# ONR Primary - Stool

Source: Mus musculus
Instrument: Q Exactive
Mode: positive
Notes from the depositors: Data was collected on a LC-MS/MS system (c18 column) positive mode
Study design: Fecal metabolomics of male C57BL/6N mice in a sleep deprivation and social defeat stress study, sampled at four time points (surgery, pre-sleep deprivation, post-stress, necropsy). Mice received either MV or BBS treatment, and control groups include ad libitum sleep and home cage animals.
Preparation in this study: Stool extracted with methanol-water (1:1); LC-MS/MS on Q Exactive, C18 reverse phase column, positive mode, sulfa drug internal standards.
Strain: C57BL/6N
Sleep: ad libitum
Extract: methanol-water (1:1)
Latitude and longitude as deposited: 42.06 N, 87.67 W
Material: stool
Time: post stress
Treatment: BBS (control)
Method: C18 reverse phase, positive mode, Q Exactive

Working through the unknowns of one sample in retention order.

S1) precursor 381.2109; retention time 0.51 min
"381.211","999" precursor | "120.081","564" C8H10N+ | "169.059","251" C5H10N2NaO3+ | "151.048","225" C5H8N2NaO2+ | "336.189","193" C15H27N3NaO4+ (loss of CH3NO) | "152.032","170" C5H7NNaO3+ | "84.081","152" C5H10N+ | "110.071","101" C5H8N3+ |
"310.173","97" C13H25N3NaO4+ (loss of C3H5NO) | "249.125","88" | "253.152","73" C11H22N2NaO3+ | "136.076","64" C8H10NO+ | "89.071","58" C3H9N2O+ | "86.097","57" C5H12N+ | "252.174","52" | "361.377","50" |
"129.102","50" C6H13N2O+ | "217.082","49" | "147.077","47" C5H11N2O3+ | "132.851","46" | "102.055","44" C4H8NO2+ | "240.777","43" | "106.006","41" | "90.114","40"
ID: C16H30N4NaO5+; most likely C16H30N4O5 as [M+Na]+. No structure assigned. Estimated probability 0.89.

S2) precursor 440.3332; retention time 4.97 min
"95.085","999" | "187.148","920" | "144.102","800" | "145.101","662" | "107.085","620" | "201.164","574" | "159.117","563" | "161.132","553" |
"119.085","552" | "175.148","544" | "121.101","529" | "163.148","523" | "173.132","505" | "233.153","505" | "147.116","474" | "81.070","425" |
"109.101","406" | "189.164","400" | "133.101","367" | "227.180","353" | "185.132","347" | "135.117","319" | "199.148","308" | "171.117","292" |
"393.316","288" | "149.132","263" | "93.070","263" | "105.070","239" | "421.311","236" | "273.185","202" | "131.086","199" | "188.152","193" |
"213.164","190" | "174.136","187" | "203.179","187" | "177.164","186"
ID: Low-mass fragments fit 173.132 C13H17+, 171.117 C13H15+, 163.148 C12H19+, 161.132 C12H17+, 159.117 C12H15+, 149.132 C11H17+, 147.116 C11H15+, 145.101 C11H13+, 144.102 C7H14NO2+, 135.117 C10H15+, 133.101 C10H13+, 131.086 C10H11+, 121.101 C9H13+, 119.085 C9H11+, 109.101 C8H13+, 107.085 C8H11+, 105.070 C8H9+, 95.085 C7H11+, 93.070 C7H9+, 81.070 C6H9+.

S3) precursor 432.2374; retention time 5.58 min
"119.085","999" C9H11+ | "135.081","404" C9H11O+ | "336.688","68" | "424.227","67" | "315.726","57"
ID: Ion formula probably C24H34NO6+. Estimated probability 0.90.

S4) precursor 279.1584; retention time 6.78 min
"149.023","999" C8H5O3+ | "95.086","718" C7H11+ | "81.070","582" C6H9+ | "67.055","403" C5H7+ | "109.101","355" C8H13+ | "71.086","239" C5H11+ | "99.080","235" C6H11O+ | "147.117","223" C11H15+ |
"165.128","143" C11H17O+ | "121.101","141" C9H13+ | "123.117","138" C9H15+ | "80.948","131" | "135.117","121" C10H15+ | "119.085","117" C9H11+ | "93.070","115" C7H9+ | "261.221","110" |
"79.055","66" C6H7+ | "69.070","61" C5H9+ | "107.086","60" C8H11+ | "91.054","59" C7H7+ | "173.132","56" C13H17+ | "57.070","50" C4H9+ | "83.086","43" C6H11+ | "137.133","43" C10H17+ |
"243.211","41" | "187.148","36" | "163.149","34" | "145.101","32" | "151.148","31" | "205.084","31" | "131.086","30" | "138.854","27" |
"175.102","26" | "196.969","25" | "150.904","25" | "73.030","24"
ID: Tentatively Dibutyl phthalate, CCCCOC(=O)c1ccccc1C(=O)OCCCC or a related isomer (C16H22O4, [M+H]+). Class: Benzene and substituted derivatives. Estimated probability 0.64.
Chance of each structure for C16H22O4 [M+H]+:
  Dibutyl phthalate, CCCCOC(=O)c1ccccc1C(=O)OCCCC 0.64
  Diisobutyl phthalate, CC(C)COC(=O)c1ccccc1C(=O)OCC(C)C 0.06
  something else 0.30

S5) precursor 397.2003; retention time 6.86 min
"119.086","999" C9H11+ | "135.081","241" C9H11O+ | "107.085","197" C8H11+ | "255.210","195" | "133.065","139" C9H9O+ | "101.023","55" C4H5O3+ | "145.101","50" C11H13+ | "207.102","48" C12H15O3+ |
"175.149","42" C13H19+ | "83.049","41" C5H7O+ | "81.070","40" | "121.101","38" | "120.088","36" | "95.086","36" | "67.054","35" | "109.102","34" |
"171.117","33" | "161.131","33" | "95.049","32" | "257.223","30" | "133.101","30" | "228.267","29" | "125.943","28" | "188.230","28" |
"81.986","28" | "102.127","26" | "66.100","26"
ID: C24H29O5+; most likely C24H28O5 as [M+H]+. No structure assigned. Estimated probability 0.72.

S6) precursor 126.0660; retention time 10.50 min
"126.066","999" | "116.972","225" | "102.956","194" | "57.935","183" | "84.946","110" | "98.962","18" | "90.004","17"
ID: Ion formula probably C5H8N3O+.

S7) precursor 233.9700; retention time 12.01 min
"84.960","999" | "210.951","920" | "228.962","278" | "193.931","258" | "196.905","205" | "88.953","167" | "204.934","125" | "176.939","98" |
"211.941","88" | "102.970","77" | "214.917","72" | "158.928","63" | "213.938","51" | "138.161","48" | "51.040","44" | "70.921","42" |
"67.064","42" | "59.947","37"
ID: Likely inorganic or metal-containing ion. Estimated probability 0.80.
